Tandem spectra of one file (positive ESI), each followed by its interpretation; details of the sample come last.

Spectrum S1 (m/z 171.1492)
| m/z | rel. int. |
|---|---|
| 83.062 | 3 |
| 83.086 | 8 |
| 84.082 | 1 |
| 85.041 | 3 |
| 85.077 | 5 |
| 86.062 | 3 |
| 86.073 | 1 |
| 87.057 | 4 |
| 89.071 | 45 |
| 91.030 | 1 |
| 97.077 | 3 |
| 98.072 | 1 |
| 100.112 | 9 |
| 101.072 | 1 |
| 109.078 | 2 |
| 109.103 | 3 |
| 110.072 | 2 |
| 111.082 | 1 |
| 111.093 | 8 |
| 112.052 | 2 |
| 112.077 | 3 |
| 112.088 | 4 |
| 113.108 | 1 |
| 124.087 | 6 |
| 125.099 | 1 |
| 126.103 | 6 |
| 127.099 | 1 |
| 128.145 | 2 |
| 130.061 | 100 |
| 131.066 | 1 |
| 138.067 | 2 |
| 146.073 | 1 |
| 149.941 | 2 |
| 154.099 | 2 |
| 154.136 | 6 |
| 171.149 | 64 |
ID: Tentative composition C9H19N2O+. tR 6.6 min.

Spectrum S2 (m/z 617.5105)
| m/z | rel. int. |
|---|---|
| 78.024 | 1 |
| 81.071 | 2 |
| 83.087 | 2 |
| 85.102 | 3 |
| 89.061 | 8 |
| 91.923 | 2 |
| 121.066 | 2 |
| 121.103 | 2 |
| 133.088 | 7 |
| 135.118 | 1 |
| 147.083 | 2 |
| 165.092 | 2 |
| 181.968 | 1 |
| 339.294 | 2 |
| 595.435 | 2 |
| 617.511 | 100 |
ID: Tentative composition C34H69N2O7+. Another ion of the same compound would help confirm this. tR 6.8 min.
Peak assignments: 81.071 C6H9+ | 83.087 C6H11+ | 85.102 C6H13+ | 121.066 C8H9O+ | 135.118 C10H15+ | 165.092 C10H13O2+ | 339.294 C24H37N+• | 617.511 C34H69N2O7+ (precursor)

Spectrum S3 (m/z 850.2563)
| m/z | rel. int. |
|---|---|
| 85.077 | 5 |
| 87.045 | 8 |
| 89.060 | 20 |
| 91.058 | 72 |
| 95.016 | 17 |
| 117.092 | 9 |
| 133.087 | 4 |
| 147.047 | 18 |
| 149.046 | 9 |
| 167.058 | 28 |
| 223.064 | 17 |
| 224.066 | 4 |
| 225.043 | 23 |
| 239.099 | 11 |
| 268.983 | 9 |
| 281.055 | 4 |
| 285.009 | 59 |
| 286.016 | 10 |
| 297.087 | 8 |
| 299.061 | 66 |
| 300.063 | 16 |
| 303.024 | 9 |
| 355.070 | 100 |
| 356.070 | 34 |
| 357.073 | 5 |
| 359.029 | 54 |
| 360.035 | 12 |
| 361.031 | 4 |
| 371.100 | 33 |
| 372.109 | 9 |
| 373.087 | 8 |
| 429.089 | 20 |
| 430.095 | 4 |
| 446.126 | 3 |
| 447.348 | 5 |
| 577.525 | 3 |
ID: Reads as siloxane background ion. tR 6.8 min.

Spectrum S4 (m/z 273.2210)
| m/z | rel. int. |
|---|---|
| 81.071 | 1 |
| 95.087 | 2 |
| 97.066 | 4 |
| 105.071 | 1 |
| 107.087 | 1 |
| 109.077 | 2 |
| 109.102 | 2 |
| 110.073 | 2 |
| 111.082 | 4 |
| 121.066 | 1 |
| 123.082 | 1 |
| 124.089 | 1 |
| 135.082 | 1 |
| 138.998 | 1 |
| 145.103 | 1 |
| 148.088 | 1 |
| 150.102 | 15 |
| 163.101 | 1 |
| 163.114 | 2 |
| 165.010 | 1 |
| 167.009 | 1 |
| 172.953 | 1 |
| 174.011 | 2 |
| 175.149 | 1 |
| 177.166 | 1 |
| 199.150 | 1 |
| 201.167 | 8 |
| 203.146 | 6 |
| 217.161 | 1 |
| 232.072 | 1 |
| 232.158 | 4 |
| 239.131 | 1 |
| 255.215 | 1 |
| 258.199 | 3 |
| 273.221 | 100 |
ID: Ion C19H29O+, likely [M+H]+ of C19H28O; structure open. tR 6.9 min.

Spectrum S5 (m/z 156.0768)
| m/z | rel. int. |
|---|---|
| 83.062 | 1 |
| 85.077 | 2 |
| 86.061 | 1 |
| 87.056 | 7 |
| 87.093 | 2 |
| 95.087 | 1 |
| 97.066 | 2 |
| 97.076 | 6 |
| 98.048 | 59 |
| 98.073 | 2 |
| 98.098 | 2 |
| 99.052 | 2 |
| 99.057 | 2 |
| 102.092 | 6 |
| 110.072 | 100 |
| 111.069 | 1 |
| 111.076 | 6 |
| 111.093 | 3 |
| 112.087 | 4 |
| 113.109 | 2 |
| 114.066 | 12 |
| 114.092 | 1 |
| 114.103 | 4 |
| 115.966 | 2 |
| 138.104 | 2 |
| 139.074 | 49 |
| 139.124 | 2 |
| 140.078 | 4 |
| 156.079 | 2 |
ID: Ion C6H10N3O2+, likely [M+H]+ of C6H9N3O2; structure open. tR 6.9 min.
Peak assignments: 87.056 C3H7N2O+ (loss of C3H3NO) | 97.076 C5H9N2+ (loss of CHNO2) | 110.072 C5H8N3+ (loss of CH2O2) | 114.066 C4H8N3O+ (loss of C2H2O) | 139.074 C6H9N3O+• | 156.079 C6H10N3O2+ (precursor)

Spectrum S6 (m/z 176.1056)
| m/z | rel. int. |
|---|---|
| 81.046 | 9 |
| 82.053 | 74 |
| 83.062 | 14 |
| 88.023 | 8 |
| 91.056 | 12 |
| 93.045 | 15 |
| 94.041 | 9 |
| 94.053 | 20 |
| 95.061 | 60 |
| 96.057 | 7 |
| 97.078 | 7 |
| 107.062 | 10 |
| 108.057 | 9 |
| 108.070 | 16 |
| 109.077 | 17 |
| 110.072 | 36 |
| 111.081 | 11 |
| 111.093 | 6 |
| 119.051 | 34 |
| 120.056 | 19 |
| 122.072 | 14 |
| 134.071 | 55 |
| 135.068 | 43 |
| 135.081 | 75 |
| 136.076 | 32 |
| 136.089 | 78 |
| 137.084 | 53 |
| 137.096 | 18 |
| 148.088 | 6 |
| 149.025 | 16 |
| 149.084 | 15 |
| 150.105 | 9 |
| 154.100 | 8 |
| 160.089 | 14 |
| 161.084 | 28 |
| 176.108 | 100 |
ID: By mass alone: 134.071 C7H8N3+, 122.072 C6H8N3+, 120.056 C6H6N3+, 111.093 C6H11N2+, 110.072 C5H8N3+, 109.077 C6H9N2+. Possible markers: 110.072 (histidine immonium). tR 6.9 min.

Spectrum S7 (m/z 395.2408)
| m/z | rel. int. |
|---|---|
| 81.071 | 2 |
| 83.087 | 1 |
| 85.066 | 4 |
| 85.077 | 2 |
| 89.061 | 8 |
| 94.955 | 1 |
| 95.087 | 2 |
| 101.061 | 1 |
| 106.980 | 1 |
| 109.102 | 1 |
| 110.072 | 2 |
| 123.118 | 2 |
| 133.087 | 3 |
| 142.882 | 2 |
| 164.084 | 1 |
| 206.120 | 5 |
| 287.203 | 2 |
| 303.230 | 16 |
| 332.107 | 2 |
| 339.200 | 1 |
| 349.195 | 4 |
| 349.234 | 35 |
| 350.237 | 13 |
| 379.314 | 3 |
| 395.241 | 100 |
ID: Tentative composition C20H36NaO6+. This scan alone may not settle the call. tR 6.9 min.
Peak assignments: 81.071 C6H9+ | 85.066 C5H9O+ | 89.061 C4H9O2+ | 95.087 C7H11+ | 123.118 C9H15+ | 133.087 C6H13O3+ | 287.203 C19H27O2+ | 303.230 C18H32NaO2+ (loss of C2H4O4) | 349.234 C19H34NaO4+ (loss of CH2O2) | 395.241 C20H36NaO6+ (precursor)

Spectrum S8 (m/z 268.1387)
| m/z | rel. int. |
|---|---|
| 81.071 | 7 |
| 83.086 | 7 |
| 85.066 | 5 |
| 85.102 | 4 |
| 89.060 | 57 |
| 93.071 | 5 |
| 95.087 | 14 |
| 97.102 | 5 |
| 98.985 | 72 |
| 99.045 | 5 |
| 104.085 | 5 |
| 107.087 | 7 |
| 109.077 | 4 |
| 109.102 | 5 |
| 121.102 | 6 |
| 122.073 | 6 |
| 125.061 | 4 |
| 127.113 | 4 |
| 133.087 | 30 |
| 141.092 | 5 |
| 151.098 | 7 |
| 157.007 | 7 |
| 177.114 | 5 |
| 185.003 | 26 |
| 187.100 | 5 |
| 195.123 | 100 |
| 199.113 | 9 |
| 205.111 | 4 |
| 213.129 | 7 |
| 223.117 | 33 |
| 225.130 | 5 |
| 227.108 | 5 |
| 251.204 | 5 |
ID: Tentative composition C10H22NO7+. The call may need more than this one scan. tR 7.0 min.
Peak assignments: 81.071 C6H9+ | 83.086 C6H11+ | 85.066 C5H9O+ | 85.102 C6H13+ | 89.060 C4H9O2+ | 93.071 C7H9+ | 95.087 C7H11+ | 97.102 C7H13+ | 99.045 C5H7O2+ | 107.087 C8H11+ | 109.102 C8H13+ | 121.102 C9H13+ | 125.061 C7H9O2+ | 127.113 C8H15O+ | 133.087 C6H13O3+ | 141.092 C8H13O2+ | 195.123 C8H19O5+ (loss of C2H3NO2) | 223.117 C9H19O6+ (loss of CH3NO)

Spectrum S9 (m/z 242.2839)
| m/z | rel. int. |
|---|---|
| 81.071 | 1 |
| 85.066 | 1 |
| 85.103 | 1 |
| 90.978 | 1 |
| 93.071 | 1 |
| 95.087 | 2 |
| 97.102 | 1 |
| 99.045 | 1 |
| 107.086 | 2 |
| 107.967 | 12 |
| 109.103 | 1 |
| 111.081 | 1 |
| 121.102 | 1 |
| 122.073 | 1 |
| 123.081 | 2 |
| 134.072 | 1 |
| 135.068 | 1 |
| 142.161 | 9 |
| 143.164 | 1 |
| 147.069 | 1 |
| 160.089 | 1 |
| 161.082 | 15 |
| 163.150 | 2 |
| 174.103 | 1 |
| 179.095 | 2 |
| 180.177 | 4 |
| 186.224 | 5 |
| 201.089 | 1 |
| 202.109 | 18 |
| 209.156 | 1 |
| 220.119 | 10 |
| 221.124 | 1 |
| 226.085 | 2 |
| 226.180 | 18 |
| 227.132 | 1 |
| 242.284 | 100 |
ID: Tentative composition C16H36N+. tR 7.0 min.

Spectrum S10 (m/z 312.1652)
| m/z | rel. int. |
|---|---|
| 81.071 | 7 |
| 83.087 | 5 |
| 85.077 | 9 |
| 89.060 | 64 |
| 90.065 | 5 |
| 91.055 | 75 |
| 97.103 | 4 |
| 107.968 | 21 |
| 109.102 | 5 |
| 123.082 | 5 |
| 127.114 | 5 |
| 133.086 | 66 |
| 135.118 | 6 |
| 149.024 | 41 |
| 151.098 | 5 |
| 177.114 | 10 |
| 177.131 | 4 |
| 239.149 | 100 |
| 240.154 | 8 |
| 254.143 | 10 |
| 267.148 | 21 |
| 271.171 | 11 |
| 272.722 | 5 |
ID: Formula candidates: C12H26NO8+ (63% of fragment height). The first would be C12H22O8 as [M+NH4]+. Assuming C12H26NO8+: fragments: 239.149 C10H23O6+, 151.098 C6H15O4+, 149.024 C8H5O3+, 135.118 C10H15+, 133.086 C6H13O3+, 109.102 C8H13+, 91.055 C7H7+, 89.060 C4H9O2+, 83.087 C6H11+, 81.071 C6H9+. tR 7.0 min.

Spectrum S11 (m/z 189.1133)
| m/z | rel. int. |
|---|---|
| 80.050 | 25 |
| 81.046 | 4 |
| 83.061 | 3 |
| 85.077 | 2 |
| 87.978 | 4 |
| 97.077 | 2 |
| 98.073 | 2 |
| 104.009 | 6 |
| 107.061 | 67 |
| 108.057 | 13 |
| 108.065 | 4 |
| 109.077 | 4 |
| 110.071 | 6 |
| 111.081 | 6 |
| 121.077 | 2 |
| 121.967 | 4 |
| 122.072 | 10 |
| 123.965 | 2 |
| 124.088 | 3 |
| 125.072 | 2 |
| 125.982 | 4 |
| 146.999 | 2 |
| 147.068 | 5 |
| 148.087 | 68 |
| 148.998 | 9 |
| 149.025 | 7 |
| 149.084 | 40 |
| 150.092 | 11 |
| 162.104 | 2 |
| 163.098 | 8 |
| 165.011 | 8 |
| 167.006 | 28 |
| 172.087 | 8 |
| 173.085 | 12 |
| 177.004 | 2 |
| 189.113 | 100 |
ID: Tentative composition C10H13N4+. tR 7.1 min.
Peak assignments: 80.050 C5H6N+ | 81.046 C4H5N2+ | 83.061 C4H7N2+ | 107.061 C6H7N2+ (loss of C4H6N2) | 108.057 C5H6N3+ (loss of C5H7N) | 109.077 C6H9N2+ (loss of C4H4N2) | 110.071 C5H8N3+ (loss of C5H5N) | 122.072 C6H8N3+ (loss of C4H5N) | 147.068 C7H7N4+ (loss of C3H6) | 148.087 C8H10N3+ (loss of C2H3N) | 163.098 C8H11N4+ (loss of C2H2) | 172.087 C10H10N3+ (loss of NH3) | 189.113 C10H13N4+ (precursor)

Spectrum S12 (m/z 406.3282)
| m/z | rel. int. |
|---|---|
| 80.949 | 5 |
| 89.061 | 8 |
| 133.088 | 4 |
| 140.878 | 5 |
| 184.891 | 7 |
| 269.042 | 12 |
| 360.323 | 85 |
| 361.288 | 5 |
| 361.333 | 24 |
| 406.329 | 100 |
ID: Tentative composition C23H45NNaO3+. This scan alone may not settle the call. tR 7.1 min.

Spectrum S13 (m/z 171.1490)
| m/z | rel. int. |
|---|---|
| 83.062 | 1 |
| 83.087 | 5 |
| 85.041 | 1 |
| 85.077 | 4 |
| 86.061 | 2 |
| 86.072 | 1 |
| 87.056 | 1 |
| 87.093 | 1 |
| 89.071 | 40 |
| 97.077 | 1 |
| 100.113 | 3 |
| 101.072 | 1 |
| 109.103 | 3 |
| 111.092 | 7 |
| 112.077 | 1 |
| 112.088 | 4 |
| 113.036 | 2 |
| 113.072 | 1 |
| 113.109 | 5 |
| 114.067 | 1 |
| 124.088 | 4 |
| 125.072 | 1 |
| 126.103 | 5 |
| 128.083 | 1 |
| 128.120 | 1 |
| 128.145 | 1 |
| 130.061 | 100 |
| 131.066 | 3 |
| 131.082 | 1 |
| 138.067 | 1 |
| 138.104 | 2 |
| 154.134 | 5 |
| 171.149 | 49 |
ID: Tentative composition C9H19N2O+. Much of the strong signal is not assigned to this ion. tR 7.1 min.

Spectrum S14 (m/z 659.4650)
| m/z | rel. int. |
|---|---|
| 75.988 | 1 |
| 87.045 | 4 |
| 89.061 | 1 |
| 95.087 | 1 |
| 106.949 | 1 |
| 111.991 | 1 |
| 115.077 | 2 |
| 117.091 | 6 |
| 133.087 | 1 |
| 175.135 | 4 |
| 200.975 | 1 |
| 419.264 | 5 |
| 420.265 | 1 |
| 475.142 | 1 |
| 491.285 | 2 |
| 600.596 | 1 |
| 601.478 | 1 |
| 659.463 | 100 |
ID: By mass alone: 133.087 C6H13O3+, 115.077 C6H11O2+, 89.061 C4H9O2+. Possible markers: 133.087 (polyethylene glycol unit), 89.061 (polyethylene glycol unit). tR 7.2 min.

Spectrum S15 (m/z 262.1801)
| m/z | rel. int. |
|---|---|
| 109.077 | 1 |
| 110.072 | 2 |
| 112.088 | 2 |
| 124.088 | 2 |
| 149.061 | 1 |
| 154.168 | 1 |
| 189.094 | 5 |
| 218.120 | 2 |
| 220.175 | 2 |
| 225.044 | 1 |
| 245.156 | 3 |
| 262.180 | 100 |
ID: Tentative composition C16H24NO2+. tR 7.2 min.

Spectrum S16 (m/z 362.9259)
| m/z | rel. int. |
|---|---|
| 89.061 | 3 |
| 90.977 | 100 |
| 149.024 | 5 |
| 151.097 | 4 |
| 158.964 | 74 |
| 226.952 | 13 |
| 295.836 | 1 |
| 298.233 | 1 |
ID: Likely salt cluster ion: C5H5O10Na6+. tR 7.2 min.

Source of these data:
Listed for the study as a whole: Homo sapiens, environmental samples
Acquired on: Orbitrap (Q-Exactive)
Preparation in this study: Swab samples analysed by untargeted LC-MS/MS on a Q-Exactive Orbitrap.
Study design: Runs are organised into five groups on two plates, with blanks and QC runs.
Run details: material: swab
